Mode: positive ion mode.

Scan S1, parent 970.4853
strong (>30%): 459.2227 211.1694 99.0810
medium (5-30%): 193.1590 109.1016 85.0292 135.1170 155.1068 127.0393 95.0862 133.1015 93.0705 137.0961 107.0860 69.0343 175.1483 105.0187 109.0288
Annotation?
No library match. Formula: undetermined. Fragments with one fitting formula: 155.1068 C9H15O2+, 137.0961 C9H13O+, 135.1170 C10H15+, 133.1015 C10H13+, 127.0393 C6H7O3+, 109.1016 C8H13+, 109.0288 C6H5O2+, 107.0860 C8H11+, 105.0187 C3H5O4+, 99.0810 C6H11O+, 95.0862 C7H11+, 93.0705 C7H9+. CE 27.5.

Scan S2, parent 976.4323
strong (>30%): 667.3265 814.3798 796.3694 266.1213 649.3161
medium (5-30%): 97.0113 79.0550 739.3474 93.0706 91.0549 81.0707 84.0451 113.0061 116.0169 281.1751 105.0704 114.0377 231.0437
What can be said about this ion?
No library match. Formula: undetermined. Neutral losses: C6H10O5 to 814.3798, C6H12O6 to 796.3694. Fragments with one fitting formula: 105.0704 C8H9+, 93.0706 C7H9+, 91.0549 C7H7+, 84.0451 C4H6NO+. CE 27.5.

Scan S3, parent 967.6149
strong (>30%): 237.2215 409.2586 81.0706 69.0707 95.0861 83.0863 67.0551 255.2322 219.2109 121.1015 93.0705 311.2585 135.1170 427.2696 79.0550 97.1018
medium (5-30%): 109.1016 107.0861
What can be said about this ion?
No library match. Formula: undetermined. Fragments with one fitting formula: 135.1170 C10H15+, 121.1015 C9H13+, 109.1016 C8H13+, 107.0861 C8H11+, 97.1018 C7H13+, 95.0861 C7H11+, 93.0705 C7H9+, 83.0863 C6H11+. CE 27.5.

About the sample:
Species named by the depositors: Nephrolepis auriculata
Mass spectrometer: Q Exactive
Project: Reference metabolome of Nephrolepis auriculata, several tissues, redundant spectra removed
